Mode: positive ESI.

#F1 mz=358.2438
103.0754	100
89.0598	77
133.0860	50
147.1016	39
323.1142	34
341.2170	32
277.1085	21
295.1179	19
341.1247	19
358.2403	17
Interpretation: [M+NH4]+ of C15H32O8; a weak lead is COCCOCCOCCOCCOCCOCCOCCO or something close to it. Class: Organooxygen compounds. Confidence 0.51. RT 241 s.
Peaks: m/z 358.2403 C15H36NO8+ precursor; m/z 341.2170 C15H33O8+ (NH3 lost); m/z 147.1016 C7H15O3+; m/z 133.0860 C6H13O3+; m/z 103.0754 C5H11O2+; m/z 89.0598 C4H9O2+
Chance of each structure for C15H32O8 [M+NH4]+: 0.40 COCCOCCOCCOCCOCCOCCOCCO; 0.60 none of these

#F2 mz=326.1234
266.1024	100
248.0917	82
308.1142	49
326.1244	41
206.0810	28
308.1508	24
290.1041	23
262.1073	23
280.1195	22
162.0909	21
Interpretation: [M+H]+ of C15H19NO7; a weak lead is O=C(O)CCCC(NC(Cc1ccc(O)cc1)C(=O)O)C(=O)O or something close to it. Confidence 0.58. RT 238 s.
Peaks: m/z 326.1244 C15H20NO7+ precursor; m/z 266.1024 C13H16NO5+ (C2H4O2 lost); m/z 262.1073 C14H16NO4+ (CH2O2 + H2O lost); m/z 248.0917 C13H14NO4+ (C2H6O3 lost); m/z 206.0810 C11H12NO3+ (C4H8O4 lost); m/z 162.0909 C10H12NO+ (C5H8O6 lost)
Chance of each structure for C15H19NO7 [M+H]+: 0.28 O=C(O)CCCC(NC(Cc1ccc(O)cc1)C(=O)O)C(=O)O; 0.18 CC(=O)OC(C)C(NC(Cc1ccc(O)cc1)C(=O)O)C(=O)O; 0.54 none of these

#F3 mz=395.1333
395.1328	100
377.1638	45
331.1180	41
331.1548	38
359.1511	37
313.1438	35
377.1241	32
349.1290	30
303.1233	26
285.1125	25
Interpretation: Likely formula C19H22O9 ([M+H]+, ion C19H23O9+). Confidence 0.93. RT 274 s.
Peaks: m/z 395.1328 C19H23O9+ precursor; m/z 377.1241 C19H21O8+ (H2O lost); m/z 349.1290 C18H21O7+ (CH2O2 lost); m/z 331.1180 C18H19O6+ (CH2O2 + H2O lost); m/z 303.1233 C17H19O5+ (C2H4O4 lost); m/z 285.1125 C17H17O4+ (C2H6O5 lost)

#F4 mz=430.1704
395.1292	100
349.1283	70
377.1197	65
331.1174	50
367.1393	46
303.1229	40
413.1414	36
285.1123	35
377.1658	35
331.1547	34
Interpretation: Likely formula C19H24O10 ([M+NH4]+, ion C19H28NO10+). Confidence 0.97. RT 268 s.
Peaks: m/z 367.1393 C18H23O8+ (CH5NO2 lost); m/z 349.1283 C18H21O7+ (CH7NO3 lost); m/z 331.1174 C18H19O6+ (CH9NO4 lost); m/z 303.1229 C17H19O5+ (C2H9NO5 lost); m/z 285.1123 C17H17O4+ (C2H11NO6 lost)

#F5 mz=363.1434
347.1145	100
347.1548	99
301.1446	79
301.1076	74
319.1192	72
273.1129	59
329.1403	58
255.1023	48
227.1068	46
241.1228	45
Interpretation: Likely formula C19H22O7 ([M+H]+, ion C19H23O7+). Confidence 0.79. RT 245 s.
Peaks: m/z 301.1076 C17H17O5+ (C2H6O2 lost); m/z 273.1129 C16H17O4+ (C3H6O3 lost); m/z 255.1023 C16H15O3+ (C3H8O4 lost); m/z 241.1228 C16H17O2+ (C3H6O5 lost); m/z 227.1068 C15H15O2+ (C4H8O5 lost)

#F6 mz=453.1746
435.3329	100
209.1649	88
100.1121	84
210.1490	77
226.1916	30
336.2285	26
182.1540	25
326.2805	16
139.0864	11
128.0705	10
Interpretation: Tentative composition C22H29O10+. A better scan would help confirm this. Some main peaks are unassigned, so the spectrum may be mixed. RT 286 s.

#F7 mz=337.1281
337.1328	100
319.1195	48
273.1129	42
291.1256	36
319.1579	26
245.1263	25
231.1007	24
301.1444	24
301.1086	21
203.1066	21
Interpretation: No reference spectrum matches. No confident formula. Neutral losses: CH2O2 + H2O to 273.1129. RT 263 s.

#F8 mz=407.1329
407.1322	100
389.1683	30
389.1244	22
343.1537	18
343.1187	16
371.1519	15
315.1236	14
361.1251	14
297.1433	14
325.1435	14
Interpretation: Tentative composition C20H23O9+. A better scan would help confirm this. Confidence 0.83. RT 273 s.
Peaks: m/z 407.1322 C20H23O9+ precursor; m/z 315.1236 C18H19O5+ (C2H4O4 lost)

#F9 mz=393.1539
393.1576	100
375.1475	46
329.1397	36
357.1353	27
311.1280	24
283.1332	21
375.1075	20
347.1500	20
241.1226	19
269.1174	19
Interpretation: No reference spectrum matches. No confident formula. RT 255 s.

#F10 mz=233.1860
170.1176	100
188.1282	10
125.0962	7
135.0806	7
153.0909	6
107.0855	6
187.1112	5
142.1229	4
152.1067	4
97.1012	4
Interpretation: Likely formula C11H21NO3 ([M+NH4]+, ion C11H25N2O3+). Confidence 0.85. RT 247 s.
Peaks: m/z 188.1282 C9H18NO3+ (C2H7N lost); m/z 170.1176 C9H16NO2+ (C2H9NO lost); m/z 142.1229 C8H16NO+ (C3H9NO2 lost); m/z 125.0962 C8H13O+ (C3H12N2O2 lost); m/z 107.0855 C8H11+ (C3H14N2O3 lost)
Chance of each structure for C11H21NO3 [M+NH4]+: 0.11 ethyl 9-amino-9-oxononanoate, CCOC(=O)CCCCCCCC(N)=O; 0.89 none of these

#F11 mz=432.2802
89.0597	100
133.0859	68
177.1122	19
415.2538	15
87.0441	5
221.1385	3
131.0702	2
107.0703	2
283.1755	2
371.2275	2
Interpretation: Likely Nonaethylene glycol, OCCOCCOCCOCCOCCOCCOCCOCCOCCO (C18H38O10, [M+NH4]+). Class: Organooxygen compounds. Confidence 0.88. RT 235 s.
Peaks: m/z 415.2538 C18H39O10+ (NH3 lost); m/z 177.1122 C8H17O4+ from *CCOCCOCCOCCO; m/z 133.0859 C6H13O3+ from *CCOCCOCCO; m/z 89.0597 C4H9O2+ from *CCOCCO; m/z 87.0441 C4H7O2+
Chance of each structure for C18H38O10 [M+NH4]+: 0.88 Nonaethylene glycol, OCCOCCOCCOCCOCCOCCOCCOCCOCCO; 0.12 none of these

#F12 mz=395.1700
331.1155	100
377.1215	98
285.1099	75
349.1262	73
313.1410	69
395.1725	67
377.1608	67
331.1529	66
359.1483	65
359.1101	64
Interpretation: The ion is C20H27O8+. A better scan would help confirm this. RT 259 s.

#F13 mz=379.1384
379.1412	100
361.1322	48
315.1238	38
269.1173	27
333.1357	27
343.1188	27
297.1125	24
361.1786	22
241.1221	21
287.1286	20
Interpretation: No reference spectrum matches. No confident formula. RT 246 s.

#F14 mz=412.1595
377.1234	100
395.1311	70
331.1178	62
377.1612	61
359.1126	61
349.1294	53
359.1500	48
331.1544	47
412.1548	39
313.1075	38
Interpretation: Likely formula C19H22O9 ([M+NH4]+, ion C19H26NO9+). Confidence 0.89. RT 234 s.
Peaks: m/z 377.1234 C19H21O8+ (H2O + NH3 lost); m/z 359.1126 C19H19O7+ (2 H2O + NH3 lost); m/z 331.1178 C18H19O6+ (CH7NO3 lost); m/z 313.1075 C18H17O5+ (CH9NO4 lost)

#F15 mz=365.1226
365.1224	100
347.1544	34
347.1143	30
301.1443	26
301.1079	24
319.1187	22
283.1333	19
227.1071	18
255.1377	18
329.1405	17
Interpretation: Tentative composition C18H21O8+. A better scan would help confirm this. Confidence 0.83. RT 252 s.
Peaks: m/z 365.1224 C18H21O8+ precursor; m/z 301.1079 C17H17O5+ (CH2O2 + H2O lost); m/z 227.1071 C15H15O2+ (C3H6O6 lost)

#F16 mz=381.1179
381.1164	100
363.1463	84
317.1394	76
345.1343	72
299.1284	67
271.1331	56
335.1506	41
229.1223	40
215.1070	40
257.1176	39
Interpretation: Tentative composition C18H21O9+. Confidence 0.58. RT 263 s.
Peaks: m/z 381.1164 C18H21O9+ precursor; m/z 257.1176 C16H17O3+ (C2H4O6 lost); m/z 229.1223 C15H17O2+ (C3H4O7 lost); m/z 215.1070 C14H15O2+ (C4H6O7 lost)

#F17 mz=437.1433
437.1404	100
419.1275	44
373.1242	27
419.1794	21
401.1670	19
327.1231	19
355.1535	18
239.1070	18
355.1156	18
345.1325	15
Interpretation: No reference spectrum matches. No confident formula. Neutral losses: HCl to 401.1670. RT 257 s.

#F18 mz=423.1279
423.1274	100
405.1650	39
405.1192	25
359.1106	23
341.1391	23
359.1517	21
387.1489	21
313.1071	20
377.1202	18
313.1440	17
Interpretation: Tentative composition C20H23O10+. A better scan would help confirm this. Confidence 0.89. RT 244 s.
Peaks: m/z 423.1274 C20H23O10+ precursor; m/z 405.1192 C20H21O9+ (H2O lost); m/z 313.1071 C18H17O5+ (C2H6O5 lost)

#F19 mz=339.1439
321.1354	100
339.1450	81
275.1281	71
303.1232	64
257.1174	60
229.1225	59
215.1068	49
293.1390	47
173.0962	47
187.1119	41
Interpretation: Likely formula C17H22O7 ([M+H]+, ion C17H23O7+). Confidence 0.95. RT 276 s.
Peaks: m/z 339.1450 C17H23O7+ precursor; m/z 303.1232 C17H19O5+ (2 H2O lost); m/z 293.1390 C16H21O5+ (CH2O2 lost); m/z 275.1281 C16H19O4+ (CH2O2 + H2O lost); m/z 257.1174 C16H17O3+ (CH6O4 lost); m/z 229.1225 C15H17O2+ (C2H6O5 lost); m/z 215.1068 C14H15O2+ (C3H8O5 lost); m/z 187.1119 C13H15O+ (C4H8O6 lost); m/z 173.0962 C12H13O+ (C5H10O6 lost)

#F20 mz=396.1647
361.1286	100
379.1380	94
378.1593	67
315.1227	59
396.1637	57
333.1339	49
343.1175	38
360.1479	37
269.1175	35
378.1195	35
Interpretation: Likely formula C19H22O8 ([M+NH4]+, ion C19H26NO8+). Confidence 0.89. RT 261 s.
Peaks: m/z 396.1637 C19H26NO8+ precursor; m/z 379.1380 C19H23O8+ (NH3 lost); m/z 361.1286 C19H21O7+ (H2O + NH3 lost); m/z 343.1175 C19H19O6+ (2 H2O + NH3 lost); m/z 333.1339 C18H21O6+ (CH5NO2 lost); m/z 315.1227 C18H19O5+ (CH7NO3 lost); m/z 269.1175 C17H17O3+ (C2H9NO5 lost)

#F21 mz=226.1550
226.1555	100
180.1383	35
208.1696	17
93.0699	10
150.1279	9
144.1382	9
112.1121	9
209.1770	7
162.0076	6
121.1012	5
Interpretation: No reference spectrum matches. No confident formula. Fragments with one fitting formula: 150.1279 C10H16N+, 144.1382 C8H18NO+, 121.1012 C9H13+, 112.1121 C7H14N+, 93.0699 C7H9+. RT 256 s.

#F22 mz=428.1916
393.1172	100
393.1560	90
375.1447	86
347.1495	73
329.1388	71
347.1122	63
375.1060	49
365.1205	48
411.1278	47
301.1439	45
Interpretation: Likely formula C20H26O9 ([M+NH4]+, ion C20H30NO9+). Confidence 0.96. RT 262 s.
Peaks: m/z 375.1447 C20H23O7+ (2 H2O + NH3 lost); m/z 347.1495 C19H23O6+ (CH7NO3 lost); m/z 347.1122 C18H19O7+ (C2H11NO2 lost); m/z 329.1388 C19H21O5+ (CH9NO4 lost); m/z 301.1439 C18H21O4+ (C2H9NO5 lost)

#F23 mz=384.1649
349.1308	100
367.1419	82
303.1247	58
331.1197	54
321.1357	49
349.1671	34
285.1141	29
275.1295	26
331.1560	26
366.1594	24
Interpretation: The ion is C18H26NO8+. A better scan would help confirm this. RT 260 s.

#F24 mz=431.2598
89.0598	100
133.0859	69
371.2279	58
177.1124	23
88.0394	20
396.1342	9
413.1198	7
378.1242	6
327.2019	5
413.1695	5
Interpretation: Likely formula C17H35NO10 ([M+NH4]+, ion C17H39N2O10+). Confidence 0.79. RT 234 s.
Peaks: m/z 371.2279 C16H35O9+ (CH4N2O lost); m/z 327.2019 C14H31O8+ (C3H8N2O2 lost); m/z 177.1124 C8H17O4+; m/z 133.0859 C6H13O3+; m/z 89.0598 C4H9O2+; m/z 88.0394 C3H6NO2+
Chance of each structure for C17H35NO10 [M+NH4]+: 0.22 NC(=O)OCCOCCOCCOCCOCCOCCOCCOCCO (in silico); 0.78 none of these

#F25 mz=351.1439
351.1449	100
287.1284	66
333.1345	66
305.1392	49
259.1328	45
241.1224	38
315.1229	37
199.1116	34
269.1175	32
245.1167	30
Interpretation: Likely formula C18H22O7 ([M+H]+, ion C18H23O7+). Confidence 0.89. RT 287 s.
Peaks: m/z 351.1449 C18H23O7+ precursor; m/z 315.1229 C18H19O5+ (2 H2O lost); m/z 305.1392 C17H21O5+ (CH2O2 lost); m/z 287.1284 C17H19O4+ (CH2O2 + H2O lost); m/z 269.1175 C17H17O3+ (CH6O4 lost); m/z 259.1328 C16H19O3+ (C2H4O4 lost); m/z 245.1167 C15H17O3+ (C3H6O4 lost); m/z 241.1224 C16H17O2+ (C2H6O5 lost); m/z 199.1116 C14H15O+ (C4H8O6 lost)

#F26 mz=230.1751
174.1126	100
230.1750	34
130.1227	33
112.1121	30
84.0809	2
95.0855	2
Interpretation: Likely Icaridin, CCC(C)OC(=O)N1CCCCC1CCO (C12H23NO3, [M+H]+). Class: Piperidines. Confidence 0.81. RT 289 s.
Peaks: m/z 230.1750 C12H24NO3+ precursor; m/z 174.1126 C8H16NO3+ from *OC(=O)N1CCCCC1CCO; m/z 130.1227 C7H16NO+ from *N1CCCCC1CCO; m/z 112.1121 C7H14N+ (C5H10O3 lost)
Chance of each structure for C12H23NO3 [M+H]+: 0.81 Icaridin, CCC(C)OC(=O)N1CCCCC1CCO; 0.19 none of these

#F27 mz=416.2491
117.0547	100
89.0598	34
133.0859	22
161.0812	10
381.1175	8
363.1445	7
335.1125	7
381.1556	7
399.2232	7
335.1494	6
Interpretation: [M+NH4]+ of C17H34O10; a weak lead is COC(=O)COCCOCCOCCOCCOCCOCCOCCO or something close to it. Class: Carboxylic acids and derivatives. Confidence 0.52. RT 264 s.
Peaks: m/z 399.2232 C17H35O10+ (NH3 lost); m/z 161.0812 C7H13O4+; m/z 133.0859 C6H13O3+; m/z 117.0547 C5H9O3+; m/z 89.0598 C4H9O2+
Chance of each structure for C17H34O10 [M+NH4]+: 0.38 COC(=O)COCCOCCOCCOCCOCCOCCOCCO; 0.62 none of these

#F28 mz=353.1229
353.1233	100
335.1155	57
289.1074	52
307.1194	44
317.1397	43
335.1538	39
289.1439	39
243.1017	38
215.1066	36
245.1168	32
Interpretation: Likely formula C17H20O8 ([M+H]+, ion C17H21O8+). Confidence 0.89. RT 246 s.
Peaks: m/z 353.1233 C17H21O8+ precursor; m/z 289.1074 C16H17O5+ (CH2O2 + H2O lost); m/z 245.1168 C15H17O3+ (C2H4O5 lost); m/z 243.1017 C15H15O3+ (C2H6O5 lost); m/z 215.1066 C14H15O2+ (C3H6O6 lost)

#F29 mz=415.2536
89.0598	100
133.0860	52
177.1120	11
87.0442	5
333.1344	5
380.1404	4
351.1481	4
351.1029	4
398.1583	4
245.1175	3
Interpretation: Likely Nonaethylene glycol, OCCOCCOCCOCCOCCOCCOCCOCCOCCO (C18H38O10, [M+H]+). Class: Organooxygen compounds. Confidence 0.87. RT 235 s.
Peaks: m/z 177.1120 C8H17O4+ from *CCOCCOCCOCCO; m/z 133.0860 C6H13O3+ from *CCOCCOCCO; m/z 89.0598 C4H9O2+ from *CCOCCO; m/z 87.0442 C4H7O2+
Chance of each structure for C18H38O10 [M+H]+: 0.87 Nonaethylene glycol, OCCOCCOCCOCCOCCOCCOCCOCCOCCO; 0.13 none of these

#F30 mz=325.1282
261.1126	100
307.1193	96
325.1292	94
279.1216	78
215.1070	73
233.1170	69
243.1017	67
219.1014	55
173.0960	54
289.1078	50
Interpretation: Likely formula C16H20O7 ([M+H]+, ion C16H21O7+). Confidence 0.85. RT 265 s.
Peaks: m/z 325.1292 C16H21O7+ precursor; m/z 289.1078 C16H17O5+ (2 H2O lost); m/z 261.1126 C15H17O4+ (CH2O2 + H2O lost); m/z 243.1017 C15H15O3+ (CH6O4 lost); m/z 233.1170 C14H17O3+ (C2H4O4 lost); m/z 219.1014 C13H15O3+ (C3H6O4 lost); m/z 215.1070 C14H15O2+ (C2H6O5 lost); m/z 173.0960 C12H13O+ (C4H8O6 lost)

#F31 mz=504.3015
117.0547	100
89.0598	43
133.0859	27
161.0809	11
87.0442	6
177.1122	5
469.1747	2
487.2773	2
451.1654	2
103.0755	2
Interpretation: Likely COC(=O)COCCOCCOCCOCCOCCOCCOCCOCCOCCO (C21H42O12, [M+NH4]+). Class: Carboxylic acids and derivatives. Confidence 0.77. RT 290 s.
Peaks: m/z 177.1122 C8H17O4+ from *CCOCCOCCOCCO; m/z 161.0809 C7H13O4+; m/z 133.0859 C6H13O3+ from *CCOCCOCCO; m/z 117.0547 C5H9O3+; m/z 89.0598 C4H9O2+ from *CCOCCO; m/z 87.0442 C4H7O2+
Chance of each structure for C21H42O12 [M+NH4]+: 0.77 COC(=O)COCCOCCOCCOCCOCCOCCOCCOCCOCCO; 0.23 none of these

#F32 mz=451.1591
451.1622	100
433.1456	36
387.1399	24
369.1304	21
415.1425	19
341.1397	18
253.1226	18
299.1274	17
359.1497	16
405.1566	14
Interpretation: Likely formula C22H26O10 ([M+H]+, ion C22H27O10+). Confidence 0.71. RT 278 s.
Peaks: m/z 451.1622 C22H27O10+ precursor; m/z 359.1497 C20H23O6+ (C2H4O4 lost); m/z 299.1274 C18H19O4+ (C4H8O6 lost); m/z 253.1226 C17H17O2+ (C5H10O8 lost)

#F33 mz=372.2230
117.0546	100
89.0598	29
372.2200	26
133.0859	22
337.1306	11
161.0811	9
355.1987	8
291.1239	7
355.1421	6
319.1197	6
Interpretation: [M+NH4]+ of C15H30O9; a weak lead is COC(=O)COCCOCCOCCOCCOCCOCCO or something close to it. Class: Carboxylic acids and derivatives. Confidence 0.52. RT 249 s.
Peaks: m/z 372.2200 C15H34NO9+ precursor; m/z 161.0811 C7H13O4+; m/z 133.0859 C6H13O3+; m/z 117.0546 C5H9O3+; m/z 89.0598 C4H9O2+
Chance of each structure for C15H30O9 [M+NH4]+: 0.17 COC(=O)COCCOCCOCCOCCOCCOCCO; 0.04 O=C(O)CCOCCOCCOCCOCCOCCOCCO; 0.79 none of these

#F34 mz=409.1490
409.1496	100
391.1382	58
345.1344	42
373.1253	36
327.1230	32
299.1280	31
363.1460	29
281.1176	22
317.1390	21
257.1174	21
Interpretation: [M+H]+ of C20H24O9; a weak lead is Eurycomanone, C=C1C(O)C2(O)OCC34C(CC5C(C)=CC(=O)C(O)C5(C)C23)OC(=O)C(O)C14O or something close to it. Confidence 0.57. RT 267 s.
Peaks: m/z 409.1496 C20H25O9+ precursor; m/z 391.1382 C20H23O8+ (H2O lost); m/z 327.1230 C19H19O5+ (CH6O4 lost); m/z 317.1390 C18H21O5+ (C2H4O4 lost); m/z 299.1280 C18H19O4+ (C2H6O5 lost); m/z 281.1176 C18H17O3+ (C2H8O6 lost); m/z 257.1174 C16H17O3+ (C4H8O6 lost)
Chance of each structure for C20H24O9 [M+H]+: 0.19 Eurycomanone, C=C1C(O)C2(O)OCC34C(CC5C(C)=CC(=O)C(O)C5(C)C23)OC(=O)C(O)C14O; 0.09 CC1C(=O)OC2C(O)C34C5CC(C(C)(C)C)C36CC(=O)OC6OC4(C(=O)O5)C12O; 0.07 CC1=CC(=O)C(O)C2(C)C1CC1OC(=O)C(O)C3(O)C(C)C4(O)C(=O)OCC13C42; 0.65 none of these

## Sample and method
Source given for the study: environmental samples
Instrument: Q Exactive
This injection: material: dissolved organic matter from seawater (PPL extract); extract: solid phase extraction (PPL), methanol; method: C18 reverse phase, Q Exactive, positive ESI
Data set: Lab ETNP 2017 and 2018
Tags: DOM, marine metabolomes
